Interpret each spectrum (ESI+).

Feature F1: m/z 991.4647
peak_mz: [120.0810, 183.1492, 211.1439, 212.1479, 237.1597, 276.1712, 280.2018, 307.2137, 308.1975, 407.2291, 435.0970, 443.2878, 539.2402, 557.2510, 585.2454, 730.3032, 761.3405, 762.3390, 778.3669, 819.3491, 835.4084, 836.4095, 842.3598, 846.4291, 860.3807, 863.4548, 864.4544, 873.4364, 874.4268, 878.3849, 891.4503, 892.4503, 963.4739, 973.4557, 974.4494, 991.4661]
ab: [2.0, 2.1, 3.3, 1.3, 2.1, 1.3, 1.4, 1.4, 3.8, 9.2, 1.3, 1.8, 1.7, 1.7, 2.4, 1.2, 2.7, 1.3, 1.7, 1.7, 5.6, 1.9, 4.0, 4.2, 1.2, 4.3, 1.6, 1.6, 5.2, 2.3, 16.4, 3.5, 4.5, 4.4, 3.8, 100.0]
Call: Mass differences fit H2O to 973.4557, CO to 963.4739. Small ions: 120.0810 C8H10N+. No confident formula. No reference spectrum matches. Eluted at 216 s.

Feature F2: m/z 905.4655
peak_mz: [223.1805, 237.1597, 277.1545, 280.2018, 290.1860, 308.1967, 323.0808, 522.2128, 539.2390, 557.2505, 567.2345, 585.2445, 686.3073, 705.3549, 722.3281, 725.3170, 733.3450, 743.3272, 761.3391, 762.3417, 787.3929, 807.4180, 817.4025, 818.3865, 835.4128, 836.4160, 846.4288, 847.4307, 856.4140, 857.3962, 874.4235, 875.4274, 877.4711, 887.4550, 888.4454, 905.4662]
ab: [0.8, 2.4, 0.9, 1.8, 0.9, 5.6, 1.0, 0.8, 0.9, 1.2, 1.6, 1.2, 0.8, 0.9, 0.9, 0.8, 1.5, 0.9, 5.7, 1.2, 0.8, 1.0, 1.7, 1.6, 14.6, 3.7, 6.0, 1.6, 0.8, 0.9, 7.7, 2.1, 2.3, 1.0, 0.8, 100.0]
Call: Mass differences fit CO to 877.4711, CH5N to 874.4235. No confident formula. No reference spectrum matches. Eluted at 217 s.

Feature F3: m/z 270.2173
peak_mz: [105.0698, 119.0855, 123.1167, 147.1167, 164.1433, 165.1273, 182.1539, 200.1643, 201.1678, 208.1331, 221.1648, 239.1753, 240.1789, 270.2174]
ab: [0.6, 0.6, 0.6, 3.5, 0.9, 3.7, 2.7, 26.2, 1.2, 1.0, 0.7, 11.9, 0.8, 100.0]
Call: Mass differences fit CH5N to 239.1753. Candidate ion formulas, none certain: C14H28N3O2+ (86% of fragment height). If right, neutral C14H27N3O2, [M+H]+. Assuming C14H28N3O2+: fragments: 239.1753 C13H23N2O2+, 200.1643 C11H22NO2+, 182.1539 C11H20NO+, 165.1273 C11H17O+, 147.1167 C11H15+. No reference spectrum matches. Eluted at 218 s.

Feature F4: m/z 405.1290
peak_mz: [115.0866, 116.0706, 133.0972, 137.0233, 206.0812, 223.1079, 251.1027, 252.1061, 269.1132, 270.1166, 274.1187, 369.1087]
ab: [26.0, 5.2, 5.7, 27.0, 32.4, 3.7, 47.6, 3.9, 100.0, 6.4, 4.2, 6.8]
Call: Tentatively methyl (2S)-2,4-bis[(2,3-dihydroxybenzoyl)amino]butanoate, COC(=O)C(CCNC(=O)c1cccc(O)c1O)NC(=O)c1cccc(O)c1O or a related isomer (C19H20N2O8, [M+H]+). Estimated probability 0.51. Eluted at 218 s.
Peak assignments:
  369.1087 C19H17N2O6+ (loss of 2 H2O)
  269.1132 C12H17N2O5+ (loss of C7H4O3)
  251.1027 C12H15N2O4+ (loss of C7H6O4)
  206.0812 C11H12NO3+ (loss of C8H9NO5)
  137.0233 C7H5O3+
  133.0972 C5H13N2O2+
  116.0706 C5H10NO2+
  115.0866 C5H11N2O+
Possible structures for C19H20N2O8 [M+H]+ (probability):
  methyl (2S)-2,4-bis[(2,3-dihydroxybenzoyl)amino]butanoate, COC(=O)C(CCNC(=O)c1cccc(O)c1O)NC(=O)c1cccc(O)c1O 0.37
  2,5-bis[(2,3-dihydroxybenzoyl)amino]pentanoic acid, O=C(NCCCC(NC(=O)c1cccc(O)c1O)C(=O)O)c1cccc(O)c1O 0.23
  something else 0.40

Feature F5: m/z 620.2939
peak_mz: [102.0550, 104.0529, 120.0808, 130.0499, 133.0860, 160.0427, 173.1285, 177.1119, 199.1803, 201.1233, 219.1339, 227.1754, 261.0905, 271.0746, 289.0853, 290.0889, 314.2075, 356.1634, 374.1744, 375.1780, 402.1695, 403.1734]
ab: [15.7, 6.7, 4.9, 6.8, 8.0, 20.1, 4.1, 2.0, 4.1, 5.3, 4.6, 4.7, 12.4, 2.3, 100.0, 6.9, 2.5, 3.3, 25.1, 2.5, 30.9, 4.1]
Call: Small ions: 133.0860 C6H13O3+, 130.0499 C5H8NO3+, 102.0550 C4H8NO2+. No confident formula. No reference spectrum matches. Eluted at 219 s.

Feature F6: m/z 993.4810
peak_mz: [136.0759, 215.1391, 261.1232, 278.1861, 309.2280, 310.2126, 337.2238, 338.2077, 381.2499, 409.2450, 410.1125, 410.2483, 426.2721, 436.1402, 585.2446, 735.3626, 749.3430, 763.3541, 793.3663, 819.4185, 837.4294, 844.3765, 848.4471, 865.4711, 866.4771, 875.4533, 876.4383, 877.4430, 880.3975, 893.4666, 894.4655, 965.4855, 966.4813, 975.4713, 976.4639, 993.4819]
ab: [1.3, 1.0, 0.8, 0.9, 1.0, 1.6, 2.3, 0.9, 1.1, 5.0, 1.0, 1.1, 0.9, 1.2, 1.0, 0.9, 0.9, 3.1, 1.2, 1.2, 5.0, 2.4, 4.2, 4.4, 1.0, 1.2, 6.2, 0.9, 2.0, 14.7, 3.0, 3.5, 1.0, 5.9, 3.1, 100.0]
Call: Mass differences fit H2O to 975.4713, CO to 965.4855. Small ions: 136.0759 C8H10NO+. No confident formula. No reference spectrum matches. Eluted at 220 s.

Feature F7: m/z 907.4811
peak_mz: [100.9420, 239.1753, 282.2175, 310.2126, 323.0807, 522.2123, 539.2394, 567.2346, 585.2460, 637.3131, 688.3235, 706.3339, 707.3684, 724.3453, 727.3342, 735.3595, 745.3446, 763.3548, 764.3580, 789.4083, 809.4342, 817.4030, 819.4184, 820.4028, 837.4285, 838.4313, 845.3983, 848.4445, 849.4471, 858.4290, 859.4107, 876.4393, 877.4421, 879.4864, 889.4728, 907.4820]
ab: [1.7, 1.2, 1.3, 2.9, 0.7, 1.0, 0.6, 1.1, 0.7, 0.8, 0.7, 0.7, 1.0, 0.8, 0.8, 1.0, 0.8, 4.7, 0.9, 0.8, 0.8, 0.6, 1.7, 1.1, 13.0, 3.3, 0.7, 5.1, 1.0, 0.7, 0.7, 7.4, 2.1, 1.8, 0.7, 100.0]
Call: Mass differences fit CO to 879.4864, CH5N to 876.4393. No confident formula. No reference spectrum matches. Eluted at 222 s.

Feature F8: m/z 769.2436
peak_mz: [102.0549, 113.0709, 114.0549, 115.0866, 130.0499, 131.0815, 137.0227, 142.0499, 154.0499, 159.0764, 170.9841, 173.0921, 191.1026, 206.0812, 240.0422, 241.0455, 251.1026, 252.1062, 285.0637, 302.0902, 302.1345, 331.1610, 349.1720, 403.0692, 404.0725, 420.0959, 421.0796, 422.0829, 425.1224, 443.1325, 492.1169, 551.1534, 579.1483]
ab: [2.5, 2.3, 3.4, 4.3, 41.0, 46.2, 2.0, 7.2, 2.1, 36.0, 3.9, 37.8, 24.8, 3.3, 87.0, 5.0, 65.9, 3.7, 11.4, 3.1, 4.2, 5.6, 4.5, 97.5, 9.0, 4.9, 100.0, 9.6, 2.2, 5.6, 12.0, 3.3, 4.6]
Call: Small ions: 173.0921 C7H13N2O3+, 159.0764 C6H11N2O3+, 142.0499 C6H8NO3+, 131.0815 C5H11N2O2+, 130.0499 C5H8NO3+. No confident formula. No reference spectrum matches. Eluted at 223 s.

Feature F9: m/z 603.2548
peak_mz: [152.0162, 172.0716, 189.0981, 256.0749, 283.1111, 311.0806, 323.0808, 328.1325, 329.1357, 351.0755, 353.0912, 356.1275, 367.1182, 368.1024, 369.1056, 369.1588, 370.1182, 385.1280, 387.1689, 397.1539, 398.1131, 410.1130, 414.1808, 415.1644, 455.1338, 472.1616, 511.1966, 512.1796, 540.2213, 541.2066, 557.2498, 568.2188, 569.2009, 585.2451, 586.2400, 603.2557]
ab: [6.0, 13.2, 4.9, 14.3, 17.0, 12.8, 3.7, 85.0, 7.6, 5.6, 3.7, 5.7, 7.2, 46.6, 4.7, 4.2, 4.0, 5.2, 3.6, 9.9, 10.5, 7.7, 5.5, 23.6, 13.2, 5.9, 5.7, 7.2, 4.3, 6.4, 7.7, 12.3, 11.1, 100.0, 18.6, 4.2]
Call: Mass differences fit H2O to 585.2451, H2O + NH3 to 568.2188. No confident formula. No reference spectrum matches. Eluted at 224 s.

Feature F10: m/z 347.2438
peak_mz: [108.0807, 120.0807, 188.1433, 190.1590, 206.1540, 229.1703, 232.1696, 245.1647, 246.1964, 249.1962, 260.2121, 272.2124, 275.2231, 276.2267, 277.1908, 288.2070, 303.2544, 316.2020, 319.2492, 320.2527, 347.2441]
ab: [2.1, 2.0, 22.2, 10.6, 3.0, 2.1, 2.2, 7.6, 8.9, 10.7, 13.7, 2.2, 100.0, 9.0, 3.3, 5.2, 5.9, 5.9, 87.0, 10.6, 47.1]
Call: Mass differences fit CO to 319.2492. Candidate ion formulas, none certain: C18H35O6+ (40% of fragment height); C19H31N4O2+ (90% of fragment height). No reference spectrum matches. Eluted at 225 s.

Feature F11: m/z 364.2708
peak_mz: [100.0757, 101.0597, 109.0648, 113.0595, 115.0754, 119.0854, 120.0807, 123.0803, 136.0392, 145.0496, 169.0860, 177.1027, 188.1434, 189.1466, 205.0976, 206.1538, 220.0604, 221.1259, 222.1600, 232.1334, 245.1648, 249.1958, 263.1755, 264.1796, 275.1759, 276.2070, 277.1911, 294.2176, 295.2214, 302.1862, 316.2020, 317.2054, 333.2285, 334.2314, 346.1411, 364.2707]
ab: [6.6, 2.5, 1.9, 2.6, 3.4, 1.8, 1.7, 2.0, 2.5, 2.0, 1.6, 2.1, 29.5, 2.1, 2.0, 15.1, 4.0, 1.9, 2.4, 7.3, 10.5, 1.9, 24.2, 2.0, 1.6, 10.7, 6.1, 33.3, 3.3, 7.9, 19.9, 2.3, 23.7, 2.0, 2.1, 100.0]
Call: Mass differences fit CH5N to 333.2285. Small ions: 120.0807 C8H10N+, 119.0854 C9H11+, 115.0754 C6H11O2+, 101.0597 C5H9O2+, 100.0757 C5H10NO+. No confident formula. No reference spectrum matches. Eluted at 226 s.

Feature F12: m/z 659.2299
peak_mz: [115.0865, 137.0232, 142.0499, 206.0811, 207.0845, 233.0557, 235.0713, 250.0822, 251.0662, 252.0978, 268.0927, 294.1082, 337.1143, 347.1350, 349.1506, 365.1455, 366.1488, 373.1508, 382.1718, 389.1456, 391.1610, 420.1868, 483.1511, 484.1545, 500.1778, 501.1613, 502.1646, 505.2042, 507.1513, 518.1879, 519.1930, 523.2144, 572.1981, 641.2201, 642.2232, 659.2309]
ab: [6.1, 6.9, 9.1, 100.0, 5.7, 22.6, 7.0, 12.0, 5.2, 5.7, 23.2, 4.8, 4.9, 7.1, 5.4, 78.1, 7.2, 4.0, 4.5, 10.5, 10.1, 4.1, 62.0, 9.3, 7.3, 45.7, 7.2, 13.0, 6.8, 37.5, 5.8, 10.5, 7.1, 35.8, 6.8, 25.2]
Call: Mass differences fit H2O to 641.2201. Small ions: 142.0499 C6H8NO3+, 115.0865 C5H11N2O+. No confident formula. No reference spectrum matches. Eluted at 227 s.

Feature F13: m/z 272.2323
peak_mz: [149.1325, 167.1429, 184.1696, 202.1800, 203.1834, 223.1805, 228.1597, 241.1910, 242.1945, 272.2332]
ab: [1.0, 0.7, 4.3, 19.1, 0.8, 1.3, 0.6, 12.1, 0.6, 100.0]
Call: Mass differences fit CH5N to 241.1910. Candidate ion formulas, none certain: C14H30N3O2+ (84% of fragment height). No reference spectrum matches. Eluted at 235 s.

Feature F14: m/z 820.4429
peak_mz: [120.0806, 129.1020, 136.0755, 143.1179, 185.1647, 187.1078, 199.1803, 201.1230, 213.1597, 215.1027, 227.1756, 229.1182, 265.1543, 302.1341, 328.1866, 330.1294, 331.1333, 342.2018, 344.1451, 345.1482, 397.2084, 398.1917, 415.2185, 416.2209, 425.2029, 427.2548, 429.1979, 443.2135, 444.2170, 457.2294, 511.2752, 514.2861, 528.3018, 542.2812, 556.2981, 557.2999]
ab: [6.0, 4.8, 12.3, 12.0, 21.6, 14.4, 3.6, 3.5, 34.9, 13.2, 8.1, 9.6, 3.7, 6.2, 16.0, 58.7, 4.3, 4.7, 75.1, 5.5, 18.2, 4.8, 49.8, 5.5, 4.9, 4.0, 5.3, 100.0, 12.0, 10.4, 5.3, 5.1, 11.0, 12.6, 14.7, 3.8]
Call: Small ions: 143.1179 C7H15N2O+, 120.0806 C8H10N+. No confident formula. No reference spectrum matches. Eluted at 238 s.

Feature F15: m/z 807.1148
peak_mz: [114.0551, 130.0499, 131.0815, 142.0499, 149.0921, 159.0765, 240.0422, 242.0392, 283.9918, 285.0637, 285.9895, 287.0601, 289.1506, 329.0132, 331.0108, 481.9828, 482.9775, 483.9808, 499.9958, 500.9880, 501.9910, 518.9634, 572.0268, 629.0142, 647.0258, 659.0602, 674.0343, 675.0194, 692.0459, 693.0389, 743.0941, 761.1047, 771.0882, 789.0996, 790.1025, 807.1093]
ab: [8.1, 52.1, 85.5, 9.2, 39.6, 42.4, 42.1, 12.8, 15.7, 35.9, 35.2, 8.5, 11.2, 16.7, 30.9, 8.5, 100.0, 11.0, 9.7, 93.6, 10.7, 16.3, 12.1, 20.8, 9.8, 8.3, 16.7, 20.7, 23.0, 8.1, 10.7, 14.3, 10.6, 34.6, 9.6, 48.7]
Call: Small ions: 159.0765 C6H11N2O3+, 149.0921 C5H13N2O3+, 142.0499 C6H8NO3+, 131.0815 C5H11N2O2+, 130.0499 C5H8NO3+, 114.0551 C5H8NO2+. No confident formula. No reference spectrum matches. Eluted at 240 s.

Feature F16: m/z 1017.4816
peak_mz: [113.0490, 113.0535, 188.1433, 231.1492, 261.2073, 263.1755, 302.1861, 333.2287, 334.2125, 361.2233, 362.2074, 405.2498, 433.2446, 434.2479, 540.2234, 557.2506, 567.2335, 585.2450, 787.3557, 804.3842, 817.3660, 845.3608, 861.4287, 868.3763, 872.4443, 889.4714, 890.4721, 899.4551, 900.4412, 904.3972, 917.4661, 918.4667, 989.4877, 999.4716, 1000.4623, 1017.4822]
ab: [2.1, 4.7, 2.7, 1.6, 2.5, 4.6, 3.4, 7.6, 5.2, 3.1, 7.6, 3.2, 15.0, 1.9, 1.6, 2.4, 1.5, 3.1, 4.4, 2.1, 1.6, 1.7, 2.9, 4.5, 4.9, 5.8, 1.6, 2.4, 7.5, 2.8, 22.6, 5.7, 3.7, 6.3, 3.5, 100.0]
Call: Mass differences fit H2O to 999.4716, CO to 989.4877. No confident formula. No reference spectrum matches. Eluted at 242 s.

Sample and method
Source: Streptomyces sp.
MS platform: Q Exactive
Medium: ISP-2 agar
Extract: methanol
Material: culture extract
Method: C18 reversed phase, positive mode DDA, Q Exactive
Time: 14 days
Data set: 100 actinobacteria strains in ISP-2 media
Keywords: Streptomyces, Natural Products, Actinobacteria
